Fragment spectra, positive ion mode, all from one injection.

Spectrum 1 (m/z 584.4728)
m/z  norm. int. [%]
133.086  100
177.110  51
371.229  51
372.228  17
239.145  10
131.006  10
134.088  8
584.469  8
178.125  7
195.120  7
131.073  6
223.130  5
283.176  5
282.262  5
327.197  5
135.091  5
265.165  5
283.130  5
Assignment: Tentatively CCCCCCCCCCCCCCOCCOCCOCCOCCOCCOCCOCCOCCO or a related isomer (C30H62O9, [M+NH4]+). A better scan would help confirm this. It comes off at 589 s.
Ranked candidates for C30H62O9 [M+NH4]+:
CCCCCCCCCCCCCCOCCOCCOCCOCCOCCOCCOCCOCCO: 0.60
something else: 0.40
Annotated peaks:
133.086 C6H13O3+
265.165 C12H25O6+
283.176 C12H27O7+
371.229 C16H35O9+
584.469 C30H66NO9+ precursor

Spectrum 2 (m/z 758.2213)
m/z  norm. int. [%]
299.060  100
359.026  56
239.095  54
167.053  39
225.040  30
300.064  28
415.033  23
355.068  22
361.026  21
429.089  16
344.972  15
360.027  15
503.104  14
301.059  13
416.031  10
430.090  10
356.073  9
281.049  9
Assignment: Likely siloxane background ion. It comes off at 605 s.

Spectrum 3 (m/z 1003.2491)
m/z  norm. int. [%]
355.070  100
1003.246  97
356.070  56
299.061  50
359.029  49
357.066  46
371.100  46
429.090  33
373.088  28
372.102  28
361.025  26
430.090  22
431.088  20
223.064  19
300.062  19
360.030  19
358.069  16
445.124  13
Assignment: Likely siloxane background ion. It comes off at 599 s.

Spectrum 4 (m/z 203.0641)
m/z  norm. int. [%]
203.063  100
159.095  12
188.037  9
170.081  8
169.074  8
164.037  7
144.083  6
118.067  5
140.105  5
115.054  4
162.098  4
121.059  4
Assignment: Ion formula C11H11N2S+; adduct and structure open. A better scan would help confirm this. It comes off at 603 s.

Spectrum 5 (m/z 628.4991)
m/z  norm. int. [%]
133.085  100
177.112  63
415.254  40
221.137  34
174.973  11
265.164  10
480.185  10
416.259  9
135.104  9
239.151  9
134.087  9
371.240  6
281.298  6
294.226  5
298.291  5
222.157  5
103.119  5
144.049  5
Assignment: Likely formula C32H66O10 ([M+NH4]+, ion C32H70NO10+). Class: Organooxygen compounds. It comes off at 587 s.
Ranked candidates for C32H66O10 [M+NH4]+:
CCCCCCCCCCCCCCOCCOCCOCCOCCOCCOCCOCCOCCOCCO: 0.51
something else: 0.49
Annotated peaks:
133.085 C6H13O3+
174.973 CH3O10+
177.112 C8H17O4+
221.137 C10H21O5+
265.164 C12H25O6+
294.226 C14H32NO5+
415.254 C18H39O10+

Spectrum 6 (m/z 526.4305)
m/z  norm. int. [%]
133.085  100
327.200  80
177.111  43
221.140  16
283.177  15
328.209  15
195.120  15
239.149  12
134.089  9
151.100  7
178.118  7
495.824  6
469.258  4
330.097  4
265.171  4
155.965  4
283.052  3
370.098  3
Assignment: Tentative composition C27H60NO8+. The call may need more than this one scan. It comes off at 569 s.
Ranked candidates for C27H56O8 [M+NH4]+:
CCCCCCCCCCCCCOCCOCCOCCOCCOCCOCCOCCO: 0.07
CCCCCCCCCCCC(C)OCCOCCOCCOCCOCCOCCOCCO (in silico): 0.06
CC(C)CCCCCCCCCCOCCOCCOCCOCCOCCOCCOCCO: 0.03
something else: 0.84
Annotated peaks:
239.149 C10H23O6+
327.200 C14H31O8+ loss of C13H29N

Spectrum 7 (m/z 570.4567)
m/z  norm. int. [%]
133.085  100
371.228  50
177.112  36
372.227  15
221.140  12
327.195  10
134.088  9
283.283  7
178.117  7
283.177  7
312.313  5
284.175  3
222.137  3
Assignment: Likely formula C29H60O9 ([M+NH4]+, ion C29H64NO9+). Class: Organooxygen compounds. It comes off at 567 s.
Ranked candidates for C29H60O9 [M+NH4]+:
CCCCCCCCCCCC(C)OCCOCCOCCOCCOCCOCCOCCOCCO: 0.27
CCCCCCCCCCCCCOCCOCCOCCOCCOCCOCCOCCOCCO: 0.18
something else: 0.55
Annotated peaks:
133.085 C6H13O3+
177.112 C8H17O4+
221.140 C13H19NO2+•
371.228 C16H35O9+ loss of C13H29N

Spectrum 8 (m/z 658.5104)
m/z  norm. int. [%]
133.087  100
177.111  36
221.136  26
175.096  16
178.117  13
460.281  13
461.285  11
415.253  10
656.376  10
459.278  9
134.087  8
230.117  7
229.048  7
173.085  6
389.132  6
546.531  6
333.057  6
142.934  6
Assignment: Tentative composition C33H72NO11+. A better scan would help confirm this. It comes off at 571 s.

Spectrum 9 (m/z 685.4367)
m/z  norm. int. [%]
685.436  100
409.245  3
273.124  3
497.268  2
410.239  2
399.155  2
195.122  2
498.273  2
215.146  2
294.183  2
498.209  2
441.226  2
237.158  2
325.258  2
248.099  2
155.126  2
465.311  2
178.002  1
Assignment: Ion formula C42H63NaO4P+; adduct and structure open. Another ion of the same compound would help confirm this. It comes off at 603 s.

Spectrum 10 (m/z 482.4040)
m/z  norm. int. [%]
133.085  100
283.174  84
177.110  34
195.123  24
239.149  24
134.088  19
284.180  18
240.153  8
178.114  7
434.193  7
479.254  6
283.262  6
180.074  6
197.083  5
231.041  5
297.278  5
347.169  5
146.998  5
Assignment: Tentative composition C25H56NO7+. The call may need more than this one scan. It comes off at 570 s.
Ranked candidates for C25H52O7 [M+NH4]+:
CCCCCCCCCCCCCOCCOCCOCCOCCOCCOCCO: 0.12
CCCCCCCCCCCC(C)OCCOCCOCCOCCOCCOCCO (in silico): 0.05
something else: 0.83
Annotated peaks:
195.123 C8H19O5+
239.149 C10H23O6+
283.174 C12H27O7+ loss of C13H29N

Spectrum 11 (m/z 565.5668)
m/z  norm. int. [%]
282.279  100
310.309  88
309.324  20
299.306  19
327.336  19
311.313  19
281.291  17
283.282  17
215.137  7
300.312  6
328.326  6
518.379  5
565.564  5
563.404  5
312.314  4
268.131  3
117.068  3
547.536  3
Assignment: Likely N-[2-(hexadecanoylamino)ethyl]octadecanamide, CCCCCCCCCCCCCCCCCC(=O)NCCNC(=O)CCCCCCCCCCCCCCC or a close isomer (C36H72N2O2, [M+H]+). Class: Fatty Acyls. It comes off at 598 s.
Ranked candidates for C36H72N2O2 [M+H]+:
N-[2-(hexadecanoylamino)ethyl]octadecanamide, CCCCCCCCCCCCCCCCCC(=O)NCCNC(=O)CCCCCCCCCCCCCCC: 0.73
something else: 0.27
Annotated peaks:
282.279 C18H36NO+
299.306 C18H39N2O+
309.324 C20H41N2+
310.309 C20H40NO+
327.336 C20H43N2O+
565.564 C36H73N2O2+ precursor

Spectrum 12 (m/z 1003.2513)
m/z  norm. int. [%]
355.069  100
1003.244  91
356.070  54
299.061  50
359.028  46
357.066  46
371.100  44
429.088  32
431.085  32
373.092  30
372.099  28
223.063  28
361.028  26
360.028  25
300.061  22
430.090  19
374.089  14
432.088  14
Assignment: Likely siloxane background ion. A better scan would help confirm this. It comes off at 596 s.

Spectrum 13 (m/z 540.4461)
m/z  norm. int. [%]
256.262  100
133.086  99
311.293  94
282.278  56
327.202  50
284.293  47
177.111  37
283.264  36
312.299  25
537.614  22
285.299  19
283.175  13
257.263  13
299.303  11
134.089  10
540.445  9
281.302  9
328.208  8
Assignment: Tentative composition C28H62NO8+. It comes off at 588 s.
Annotated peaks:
256.262 C16H34NO+
282.278 C18H36NO+
283.175 C12H27O7+
283.264 C18H35O2+
284.293 C18H38NO+
327.202 C14H31O8+
540.445 C28H62NO8+ precursor

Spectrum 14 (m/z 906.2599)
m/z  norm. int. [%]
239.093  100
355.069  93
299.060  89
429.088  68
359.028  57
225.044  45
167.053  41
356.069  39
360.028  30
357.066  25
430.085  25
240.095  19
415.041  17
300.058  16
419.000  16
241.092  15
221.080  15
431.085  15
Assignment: Likely siloxane background ion. It comes off at 602 s.

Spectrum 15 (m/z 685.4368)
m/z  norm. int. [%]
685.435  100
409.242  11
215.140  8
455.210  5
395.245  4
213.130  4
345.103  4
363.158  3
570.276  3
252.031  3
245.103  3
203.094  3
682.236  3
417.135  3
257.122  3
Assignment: Tentative composition C42H63NaO4P+. Another ion of the same compound would help confirm this. It comes off at 601 s.

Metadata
Sample origin: Cutibacterium acnes
Instrument: maXis
Study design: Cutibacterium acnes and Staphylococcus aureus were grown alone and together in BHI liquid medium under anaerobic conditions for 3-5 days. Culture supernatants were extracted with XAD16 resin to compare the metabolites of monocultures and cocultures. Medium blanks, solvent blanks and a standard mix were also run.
Strain: KPA171202
Method: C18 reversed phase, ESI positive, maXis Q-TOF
Treatment: monoculture
Material: culture supernatant XAD16 extract
Setting: anaerobic culture
Medium: BHI liquid medium
Data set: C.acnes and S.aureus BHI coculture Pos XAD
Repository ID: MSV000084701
